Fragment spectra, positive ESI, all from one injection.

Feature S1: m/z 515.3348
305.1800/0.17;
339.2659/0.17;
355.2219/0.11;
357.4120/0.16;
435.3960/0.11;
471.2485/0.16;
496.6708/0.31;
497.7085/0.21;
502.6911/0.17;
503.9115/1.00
Composition C26H47N2O8+; not identified further. This ion alone may not settle the call. Some main peaks are unassigned, so the spectrum may be mixed. Retention time: 5.0 min.

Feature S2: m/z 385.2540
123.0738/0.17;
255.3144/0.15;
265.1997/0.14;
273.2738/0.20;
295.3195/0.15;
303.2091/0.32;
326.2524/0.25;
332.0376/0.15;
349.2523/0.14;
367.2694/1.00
Ion formula probably C20H37N2O3S+. This scan alone may not settle the call. Some main peaks are unassigned, so the spectrum may be mixed. Retention time: 5.4 min.

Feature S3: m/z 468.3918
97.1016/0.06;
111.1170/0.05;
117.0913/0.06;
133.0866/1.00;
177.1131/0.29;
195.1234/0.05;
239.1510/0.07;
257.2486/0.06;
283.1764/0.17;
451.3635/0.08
[M+NH4]+ of C24H50O7; a weak lead is Hexaethylene glycol monododecyl ether, CCCCCCCCCCCCOCCOCCOCCOCCOCCOCCO or something close to it. Estimated probability 0.52. Retention time: 5.6 min.
Chance of each structure for C24H50O7 [M+NH4]+: 34% Hexaethylene glycol monododecyl ether, CCCCCCCCCCCCOCCOCCOCCOCCOCCOCCO; 66% something else
Peak assignments: m/z 97.1016 C7H13+; m/z 111.1170 C8H15+; m/z 117.0913 C6H13O2+; m/z 195.1234 C8H19O5+; m/z 239.1510 C10H23O6+; m/z 257.2486 C16H33O2+; m/z 283.1764 C12H27O7+

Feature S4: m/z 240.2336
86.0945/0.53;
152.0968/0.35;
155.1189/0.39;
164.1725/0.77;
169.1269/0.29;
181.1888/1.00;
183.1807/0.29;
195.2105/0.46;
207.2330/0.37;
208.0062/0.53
Ion formula probably C15H30NO+. This scan alone may not settle the call. Some main peaks are unassigned, so the spectrum may be mixed. Retention time: 4.7 min.

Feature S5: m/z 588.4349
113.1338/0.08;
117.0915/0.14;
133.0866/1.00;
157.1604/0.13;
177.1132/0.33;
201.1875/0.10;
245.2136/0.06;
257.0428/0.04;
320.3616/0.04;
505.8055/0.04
Low-mass fragments fit 133.0866 C6H13O3+, 117.0915 C6H13O2+. Retention time: 4.4 min.

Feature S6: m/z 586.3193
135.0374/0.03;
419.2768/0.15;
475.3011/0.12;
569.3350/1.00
Composition C36H44NO6+; not identified further. This scan alone may not settle the call. Some main peaks are unassigned, so the spectrum may be mixed. Retention time: 5.3 min.

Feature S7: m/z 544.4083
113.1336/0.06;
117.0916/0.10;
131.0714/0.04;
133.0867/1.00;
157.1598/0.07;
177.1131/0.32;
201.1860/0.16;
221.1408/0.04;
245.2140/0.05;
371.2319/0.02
[M+NH4]+ of C26H54O10; best candidate, uncertain: CCCCCCCCOCCOCCOCCOCCOCCOCCOCCOCCOCCO. Estimated probability 0.55. Retention time: 4.5 min.
Chance of each structure for C26H54O10 [M+NH4]+: 55% CCCCCCCCOCCOCCOCCOCCOCCOCCOCCOCCOCCO; 6% CCCCC(CC)COCCOCCOCCOCCOCCOCCOCCOCCOCCO; 39% something else
Peak assignments: m/z 113.1336 C8H17+; m/z 117.0916 C6H13O2+; m/z 133.0867 C6H13O3+; m/z 157.1598 C10H21O+; m/z 177.1131 C8H17O4+; m/z 201.1860 C12H25O2+

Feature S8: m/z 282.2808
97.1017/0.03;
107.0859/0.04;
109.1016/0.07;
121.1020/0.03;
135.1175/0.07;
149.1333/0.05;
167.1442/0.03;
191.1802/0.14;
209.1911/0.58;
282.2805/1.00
Ion formula probably C18H36NO+. Estimated probability 0.57. Retention time: 4.3 min.
Peak assignments: m/z 97.1017 C7H13+; m/z 107.0859 C8H11+; m/z 109.1016 C8H13+; m/z 121.1020 C9H13+; m/z 135.1175 C10H15+; m/z 149.1333 C11H17+; m/z 167.1442 C11H19O+; m/z 209.1911 C14H25O+ loss of C4H11N; m/z 282.2805 precursor

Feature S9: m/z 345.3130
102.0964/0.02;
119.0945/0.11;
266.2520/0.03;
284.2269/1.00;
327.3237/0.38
Ion formula probably C19H41N2O3+. This scan alone may not settle the call. Some main peaks are unassigned, so the spectrum may be mixed. Retention time: 4.3 min.

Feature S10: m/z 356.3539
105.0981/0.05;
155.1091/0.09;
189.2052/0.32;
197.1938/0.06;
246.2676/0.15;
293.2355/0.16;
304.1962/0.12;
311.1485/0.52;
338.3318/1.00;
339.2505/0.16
Ion formula probably C22H46NO2+. Some main peaks are unassigned, so the spectrum may be mixed. Retention time: 4.8 min.

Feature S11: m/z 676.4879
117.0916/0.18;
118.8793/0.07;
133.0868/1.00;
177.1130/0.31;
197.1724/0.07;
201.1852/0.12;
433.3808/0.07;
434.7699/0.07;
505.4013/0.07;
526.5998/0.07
Low-mass fragments fit 133.0868 C6H13O3+, 117.0916 C6H13O2+. Retention time: 4.3 min.

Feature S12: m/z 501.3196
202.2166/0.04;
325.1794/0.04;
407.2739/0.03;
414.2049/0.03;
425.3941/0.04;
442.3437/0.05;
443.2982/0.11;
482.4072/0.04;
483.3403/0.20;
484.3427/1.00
Ion formula probably C25H45N2O8+. This ion alone may not settle the call. Some main peaks are unassigned, so the spectrum may be mixed. Retention time: 4.4 min.

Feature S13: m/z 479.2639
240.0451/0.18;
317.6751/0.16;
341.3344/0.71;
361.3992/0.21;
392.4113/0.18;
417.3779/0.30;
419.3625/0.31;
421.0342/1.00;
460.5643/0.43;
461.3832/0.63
Composition C24H40NaO8+; not identified further. This ion alone may not settle the call. Some main peaks are unassigned, so the spectrum may be mixed. Retention time: 4.7 min.

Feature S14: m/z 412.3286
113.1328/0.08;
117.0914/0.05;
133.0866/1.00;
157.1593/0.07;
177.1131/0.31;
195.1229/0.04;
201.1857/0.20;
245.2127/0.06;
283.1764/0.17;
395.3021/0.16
[M+NH4]+ of C20H42O7; best candidate, uncertain: CCCCCCCCOCCOCCOCCOCCOCCOCCO. Estimated probability 0.54. Retention time: 4.8 min.
Chance of each structure for C20H42O7 [M+NH4]+: 54% CCCCCCCCOCCOCCOCCOCCOCCOCCO; 46% something else
Peak assignments: m/z 113.1328 C8H17+; m/z 117.0914 C6H13O2+; m/z 133.0866 C6H13O3+; m/z 157.1593 C10H21O+; m/z 177.1131 C8H17O4+; m/z 195.1229 C8H19O5+; m/z 201.1857 C12H25O2+; m/z 283.1764 C12H27O7+; m/z 395.3021 C20H43O7+ loss of NH3

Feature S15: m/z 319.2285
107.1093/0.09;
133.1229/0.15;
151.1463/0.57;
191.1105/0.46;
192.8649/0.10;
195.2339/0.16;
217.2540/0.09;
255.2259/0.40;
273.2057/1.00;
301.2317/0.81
Ion formula probably C20H31O3+. Some main peaks are unassigned, so the spectrum may be mixed. Retention time: 4.6 min.

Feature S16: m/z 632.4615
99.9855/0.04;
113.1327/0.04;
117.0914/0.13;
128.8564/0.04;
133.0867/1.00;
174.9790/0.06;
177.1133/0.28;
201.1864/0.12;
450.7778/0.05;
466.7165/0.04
[M+NH4]+ of C30H62O12; best candidate, uncertain: CCCCCCCCOCCOCCOCCOCCOCCOCCOCCOCCOCCOCCOCCO. Estimated probability 0.64. Retention time: 4.3 min.
Chance of each structure for C30H62O12 [M+NH4]+: 64% CCCCCCCCOCCOCCOCCOCCOCCOCCOCCOCCOCCOCCOCCO; 36% something else
Peak assignments: m/z 113.1327 C8H17+; m/z 117.0914 C6H13O2+; m/z 133.0867 C6H13O3+; m/z 177.1133 C8H17O4+; m/z 201.1864 C12H25O2+

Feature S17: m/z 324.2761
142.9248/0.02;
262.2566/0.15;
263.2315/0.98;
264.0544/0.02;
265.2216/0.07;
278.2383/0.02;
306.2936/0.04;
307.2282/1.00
Ion formula probably C16H38NO5+. This ion alone may not settle the call. Some main peaks are unassigned, so the spectrum may be mixed. Retention time: 5.0 min.

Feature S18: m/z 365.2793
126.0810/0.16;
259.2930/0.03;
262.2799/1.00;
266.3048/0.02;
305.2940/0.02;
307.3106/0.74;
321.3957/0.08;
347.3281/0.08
Ion formula probably C19H38N2NaO3+. Some main peaks are unassigned, so the spectrum may be mixed. Retention time: 4.6 min.

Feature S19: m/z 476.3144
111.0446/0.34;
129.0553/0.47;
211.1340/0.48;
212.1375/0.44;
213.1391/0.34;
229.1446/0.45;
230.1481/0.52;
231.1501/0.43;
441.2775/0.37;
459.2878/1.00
Precursor loses NH3 to 459.2878, H2O + NH3 to 441.2775. Low-mass fragments fit 129.0553 C6H9O3+, 111.0446 C6H7O2+. Retention time: 4.8 min.

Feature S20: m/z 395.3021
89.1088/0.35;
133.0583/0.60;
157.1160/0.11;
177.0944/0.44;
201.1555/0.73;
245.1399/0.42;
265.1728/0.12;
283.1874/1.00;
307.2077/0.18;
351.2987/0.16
Composition C20H43O7+; not identified further. This scan alone may not settle the call. Some main peaks are unassigned, so the spectrum may be mixed. Retention time: 4.8 min.

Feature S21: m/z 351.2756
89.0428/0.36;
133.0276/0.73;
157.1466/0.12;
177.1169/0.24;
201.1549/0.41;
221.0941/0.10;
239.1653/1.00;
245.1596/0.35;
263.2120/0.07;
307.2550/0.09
Composition C18H39O6+; not identified further. This scan alone may not settle the call. Some main peaks are unassigned, so the spectrum may be mixed. Retention time: 4.8 min.

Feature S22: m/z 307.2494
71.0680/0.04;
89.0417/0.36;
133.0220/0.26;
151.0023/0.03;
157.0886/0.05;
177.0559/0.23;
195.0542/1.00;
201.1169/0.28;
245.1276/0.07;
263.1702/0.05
Composition C16H35O5+; not identified further. This scan alone may not settle the call. Some main peaks are unassigned, so the spectrum may be mixed. Retention time: 5.0 min.

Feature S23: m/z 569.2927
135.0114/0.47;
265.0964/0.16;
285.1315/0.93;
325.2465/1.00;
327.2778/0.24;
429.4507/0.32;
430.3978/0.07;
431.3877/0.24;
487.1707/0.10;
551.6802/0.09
Ion formula probably C36H41O6+. This scan alone may not settle the call. Some main peaks are unassigned, so the spectrum may be mixed. Retention time: 5.4 min.

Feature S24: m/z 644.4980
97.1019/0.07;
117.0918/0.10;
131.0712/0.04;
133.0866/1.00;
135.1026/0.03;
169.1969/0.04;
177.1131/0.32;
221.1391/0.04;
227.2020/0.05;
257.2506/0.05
[M+NH4]+ of C32H66O11; a weak lead is CCCCCCCCCCCCOCCOCCOCCOCCOCCOCCOCCOCCOCCOCCO or something close to it. Estimated probability 0.69. Retention time: 5.5 min.
Chance of each structure for C32H66O11 [M+NH4]+: 69% CCCCCCCCCCCCOCCOCCOCCOCCOCCOCCOCCOCCOCCOCCO; 31% something else
Peak assignments: m/z 97.1019 C7H13+; m/z 117.0918 C6H13O2+; m/z 133.0866 C6H13O3+; m/z 169.1969 C12H25+; m/z 177.1131 C8H17O4+; m/z 221.1391 C10H21O5+; m/z 227.2020 C14H27O2+

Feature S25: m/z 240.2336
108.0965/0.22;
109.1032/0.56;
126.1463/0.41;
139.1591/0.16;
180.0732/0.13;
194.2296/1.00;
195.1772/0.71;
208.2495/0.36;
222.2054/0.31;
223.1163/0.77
Ion formula probably C15H30NO+. This scan alone may not settle the call. Some main peaks are unassigned, so the spectrum may be mixed. Retention time: 5.6 min.

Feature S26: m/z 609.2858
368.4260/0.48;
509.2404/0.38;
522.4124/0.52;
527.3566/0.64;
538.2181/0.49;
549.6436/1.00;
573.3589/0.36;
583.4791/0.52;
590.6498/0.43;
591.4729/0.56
Composition C36H42NaO7+; not identified further. This ion alone may not settle the call. Some main peaks are unassigned, so the spectrum may be mixed. Retention time: 4.3 min.

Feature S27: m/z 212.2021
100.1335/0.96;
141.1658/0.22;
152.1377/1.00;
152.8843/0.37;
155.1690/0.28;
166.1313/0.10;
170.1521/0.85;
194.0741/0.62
Ion formula probably C13H26NO+. Some main peaks are unassigned, so the spectrum may be mixed. Retention time: 4.3 min.

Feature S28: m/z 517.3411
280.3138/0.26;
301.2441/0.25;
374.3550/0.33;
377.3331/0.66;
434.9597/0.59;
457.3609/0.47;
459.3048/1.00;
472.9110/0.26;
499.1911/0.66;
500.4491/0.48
Ion formula probably C28H45N4O5+. This scan alone may not settle the call. Some main peaks are unassigned, so the spectrum may be mixed. Retention time: 4.8 min.

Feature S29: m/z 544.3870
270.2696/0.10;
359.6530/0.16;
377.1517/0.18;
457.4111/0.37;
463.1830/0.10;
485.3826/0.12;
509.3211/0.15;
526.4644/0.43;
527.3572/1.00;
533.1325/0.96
Ion formula probably C29H54NO8+. This scan alone may not settle the call. Some main peaks are unassigned, so the spectrum may be mixed. Retention time: 4.8 min.

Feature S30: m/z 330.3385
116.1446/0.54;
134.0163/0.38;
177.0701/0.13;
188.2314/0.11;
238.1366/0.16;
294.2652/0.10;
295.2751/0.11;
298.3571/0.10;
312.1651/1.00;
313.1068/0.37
Ion formula probably C20H44NO2+. Some main peaks are unassigned, so the spectrum may be mixed. Retention time: 4.5 min.

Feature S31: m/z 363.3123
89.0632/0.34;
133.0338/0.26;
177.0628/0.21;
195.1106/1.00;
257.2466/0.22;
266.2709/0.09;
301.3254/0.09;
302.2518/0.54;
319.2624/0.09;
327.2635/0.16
Composition C20H43O5+; not identified further. This scan alone may not settle the call. Some main peaks are unassigned, so the spectrum may be mixed. Retention time: 5.5 min.

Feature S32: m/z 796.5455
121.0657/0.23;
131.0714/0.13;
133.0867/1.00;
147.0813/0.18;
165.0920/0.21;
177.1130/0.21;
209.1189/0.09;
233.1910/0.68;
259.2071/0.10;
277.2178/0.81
Likely formula C40H74O14 ([M+NH4]+, ion C40H78NO14+). Estimated probability 0.89. Retention time: 5.6 min.
Chance of each structure for C40H74O14 [M+NH4]+: 46% Triton X-100.13, CC(C)(C)CC(C)(C)c1ccc(OCCOCCOCCOCCOCCOCCOCCOCCOCCOCCOCCOCCOCCO)cc1; 13% CCCCCCCCc1ccc(OCCOCCOCCOCCOCCOCCOCCOCCOCCOCCOCCOCCOCCO)cc1; 41% something else
Peak assignments: m/z 121.0657 C8H9O+; m/z 131.0714 C6H11O3+; m/z 133.0867 C6H13O3+; m/z 147.0813 C10H11O+; m/z 165.0920 C10H13O2+; m/z 177.1130 C8H17O4+; m/z 209.1189 C12H17O3+; m/z 233.1910 C16H25O+; m/z 259.2071 C18H27O+; m/z 277.2178 C18H29O2+

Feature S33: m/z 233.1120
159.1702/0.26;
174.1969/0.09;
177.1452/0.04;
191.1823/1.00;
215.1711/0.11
Composition C13H17N2S+; not identified further. This scan alone may not settle the call. Some main peaks are unassigned, so the spectrum may be mixed. Retention time: 5.4 min.

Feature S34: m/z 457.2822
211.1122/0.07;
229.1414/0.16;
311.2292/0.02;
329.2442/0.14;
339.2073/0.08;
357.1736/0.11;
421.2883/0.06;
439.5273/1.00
Ion formula probably C24H41O8+. This scan alone may not settle the call. Some main peaks are unassigned, so the spectrum may be mixed. Retention time: 4.9 min.

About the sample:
Organism or sample type: Homo sapiens
MS platform: LTQ Orbitrap Velos
Study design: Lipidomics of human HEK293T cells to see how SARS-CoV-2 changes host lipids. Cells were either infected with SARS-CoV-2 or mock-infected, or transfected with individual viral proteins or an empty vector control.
Run details: strain: HEK293T; time: 48 h; material: cells; treatment: viral protein NSP8 plasmid
Data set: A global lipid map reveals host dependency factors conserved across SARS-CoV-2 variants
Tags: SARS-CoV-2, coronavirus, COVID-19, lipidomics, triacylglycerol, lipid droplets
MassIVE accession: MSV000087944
